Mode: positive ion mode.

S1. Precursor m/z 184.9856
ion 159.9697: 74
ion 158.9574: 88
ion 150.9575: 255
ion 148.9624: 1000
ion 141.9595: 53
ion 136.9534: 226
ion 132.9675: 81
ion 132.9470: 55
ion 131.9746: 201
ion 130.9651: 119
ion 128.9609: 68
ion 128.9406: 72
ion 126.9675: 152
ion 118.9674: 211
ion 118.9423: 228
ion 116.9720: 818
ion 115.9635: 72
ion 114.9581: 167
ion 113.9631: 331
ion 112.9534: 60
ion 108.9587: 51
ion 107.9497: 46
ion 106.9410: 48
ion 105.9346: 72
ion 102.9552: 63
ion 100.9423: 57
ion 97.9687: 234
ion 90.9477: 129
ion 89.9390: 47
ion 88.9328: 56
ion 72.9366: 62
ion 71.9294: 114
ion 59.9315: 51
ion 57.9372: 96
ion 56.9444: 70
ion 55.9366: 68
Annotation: Reads as inorganic or metal-containing ion. It comes off at 796 s.

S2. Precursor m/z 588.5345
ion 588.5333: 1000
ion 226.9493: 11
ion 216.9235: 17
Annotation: Reads as inorganic or metal-containing ion. This scan alone may not settle the call. It comes off at 723 s.

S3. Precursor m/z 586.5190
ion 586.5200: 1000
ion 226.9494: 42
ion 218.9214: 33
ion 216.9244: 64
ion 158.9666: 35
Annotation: Composition C36H69NNaO3+; not identified further. Another ion of the same compound would help confirm this. It comes off at 684 s.

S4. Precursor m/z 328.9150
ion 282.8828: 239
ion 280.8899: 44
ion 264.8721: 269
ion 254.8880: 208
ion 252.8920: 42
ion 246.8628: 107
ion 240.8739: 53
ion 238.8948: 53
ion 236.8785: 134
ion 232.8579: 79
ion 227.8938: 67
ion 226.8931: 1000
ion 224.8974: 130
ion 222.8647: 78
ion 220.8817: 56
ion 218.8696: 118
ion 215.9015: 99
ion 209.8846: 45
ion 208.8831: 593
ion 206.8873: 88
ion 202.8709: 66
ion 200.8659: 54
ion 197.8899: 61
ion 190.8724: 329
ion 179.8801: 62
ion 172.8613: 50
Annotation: Reads as inorganic or metal-containing ion. It comes off at 801 s.

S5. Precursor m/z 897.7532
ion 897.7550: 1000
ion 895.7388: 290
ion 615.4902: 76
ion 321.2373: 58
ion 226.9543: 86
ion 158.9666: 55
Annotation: Best ion formula, uncertain: C55H102NaO7+. This scan alone may not settle the call. It comes off at 767 s.

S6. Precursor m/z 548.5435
ion 282.2794: 193 C18H36NO+
ion 265.2719: 181
ion 264.2691: 1000 C18H34N+
ion 252.2710: 102
Annotation: Probably Cer 36:1;O2, C36H71NO3, as [M+H-H2O]+. It comes off at 724 s.

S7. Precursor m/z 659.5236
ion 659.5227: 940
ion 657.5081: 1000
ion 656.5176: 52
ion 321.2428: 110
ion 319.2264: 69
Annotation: Composition C39H72NaO6+; not identified further. It comes off at 661 s.

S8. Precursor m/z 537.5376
ion 299.3066: 141 C18H39N2O+
ion 283.2826: 219
ion 282.2802: 1000 C18H36NO+
ion 281.2962: 165 C18H37N2+
Annotation: [M+H]+ of C34H68N2O2; a weak lead is N-[2-(hexadecanoylamino)ethyl]hexadecanamide, CCCCCCCCCCCCCCCC(=O)NCCNC(=O)CCCCCCCCCCCCCCC or something close to it. Likely class: Fatty Acyls. It comes off at 718 s.
Structure candidates for C34H68N2O2 [M+H]+, most likely first: N-[2-(hexadecanoylamino)ethyl]hexadecanamide, CCCCCCCCCCCCCCCC(=O)NCCNC(=O)CCCCCCCCCCCCCCC: 0.68 | none of these: 0.32

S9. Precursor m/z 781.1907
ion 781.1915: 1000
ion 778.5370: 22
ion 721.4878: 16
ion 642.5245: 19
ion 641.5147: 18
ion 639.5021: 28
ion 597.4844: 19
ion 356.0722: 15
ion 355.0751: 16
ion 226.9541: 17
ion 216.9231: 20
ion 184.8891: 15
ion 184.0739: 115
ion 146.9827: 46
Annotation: Reads as siloxane background ion. This scan alone may not settle the call. It comes off at 628 s.

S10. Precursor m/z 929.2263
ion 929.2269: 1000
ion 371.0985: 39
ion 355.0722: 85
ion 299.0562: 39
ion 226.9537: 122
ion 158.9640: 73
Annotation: Reads as siloxane background ion. This scan alone may not settle the call. It comes off at 682 s.

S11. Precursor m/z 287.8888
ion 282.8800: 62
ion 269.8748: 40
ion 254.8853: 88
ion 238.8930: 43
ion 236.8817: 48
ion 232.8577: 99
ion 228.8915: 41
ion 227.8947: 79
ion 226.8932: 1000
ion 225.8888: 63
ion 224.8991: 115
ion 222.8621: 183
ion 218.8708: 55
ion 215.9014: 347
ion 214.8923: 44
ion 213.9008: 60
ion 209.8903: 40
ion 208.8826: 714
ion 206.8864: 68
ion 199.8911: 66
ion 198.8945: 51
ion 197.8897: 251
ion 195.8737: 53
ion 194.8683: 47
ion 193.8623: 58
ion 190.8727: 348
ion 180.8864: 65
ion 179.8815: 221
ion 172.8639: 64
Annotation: Reads as inorganic or metal-containing ion. It comes off at 798 s.

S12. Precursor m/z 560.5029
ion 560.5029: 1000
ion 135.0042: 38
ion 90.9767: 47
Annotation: Composition C34H67NNaO3+; not identified further. Another ion of the same compound would help confirm this. It comes off at 679 s.

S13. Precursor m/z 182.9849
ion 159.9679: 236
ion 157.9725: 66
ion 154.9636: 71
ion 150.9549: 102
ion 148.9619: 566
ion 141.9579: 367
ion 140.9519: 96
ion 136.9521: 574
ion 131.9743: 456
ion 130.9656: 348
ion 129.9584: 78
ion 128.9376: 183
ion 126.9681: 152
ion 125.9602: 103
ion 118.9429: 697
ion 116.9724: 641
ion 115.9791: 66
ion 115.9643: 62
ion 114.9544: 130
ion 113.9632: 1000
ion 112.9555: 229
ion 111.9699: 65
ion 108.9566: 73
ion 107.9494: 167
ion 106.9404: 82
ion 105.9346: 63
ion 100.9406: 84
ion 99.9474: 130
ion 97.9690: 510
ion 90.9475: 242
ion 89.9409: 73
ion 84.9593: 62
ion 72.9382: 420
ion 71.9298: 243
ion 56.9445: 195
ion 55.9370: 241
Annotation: Reads as inorganic or metal-containing ion. It comes off at 799 s.

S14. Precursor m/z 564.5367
ion 546.5320: 62
ion 280.2654: 163 C18H34NO+
ion 263.2585: 211
ion 262.2536: 1000 C18H32N+
ion 250.2551: 88 C17H32N+
ion 226.9538: 57
ion 158.9666: 81
ion 90.9778: 40
Annotation: A weak lead: Cer 36:2;O2, C36H69NO3, [M+H]+. This scan alone may not settle the call. It comes off at 684 s.

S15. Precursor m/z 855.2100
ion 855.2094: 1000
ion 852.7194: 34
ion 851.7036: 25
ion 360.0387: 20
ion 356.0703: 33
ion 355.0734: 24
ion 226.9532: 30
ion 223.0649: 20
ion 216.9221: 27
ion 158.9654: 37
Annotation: Reads as siloxane background ion. This scan alone may not settle the call. It comes off at 654 s.

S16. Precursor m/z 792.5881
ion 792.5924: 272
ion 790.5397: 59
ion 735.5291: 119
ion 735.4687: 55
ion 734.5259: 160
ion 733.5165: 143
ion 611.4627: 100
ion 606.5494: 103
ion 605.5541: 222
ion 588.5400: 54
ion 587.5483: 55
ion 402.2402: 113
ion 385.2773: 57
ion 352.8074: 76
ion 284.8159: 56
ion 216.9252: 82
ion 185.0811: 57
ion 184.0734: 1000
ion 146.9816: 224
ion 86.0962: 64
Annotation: Losses from the precursor: C3H9N to 733.5165. By mass alone: 86.0962 C5H12N+. It comes off at 618 s.

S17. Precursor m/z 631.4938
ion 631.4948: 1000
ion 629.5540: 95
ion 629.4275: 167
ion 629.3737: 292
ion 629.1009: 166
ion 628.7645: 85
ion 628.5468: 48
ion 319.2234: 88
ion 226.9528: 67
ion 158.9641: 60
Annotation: Composition C37H68NaO6+; not identified further. This scan alone may not settle the call. It comes off at 661 s.

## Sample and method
Source given for the study: food metagenome
MS platform: maXis
Material: beef
Extract: ethanol
Method: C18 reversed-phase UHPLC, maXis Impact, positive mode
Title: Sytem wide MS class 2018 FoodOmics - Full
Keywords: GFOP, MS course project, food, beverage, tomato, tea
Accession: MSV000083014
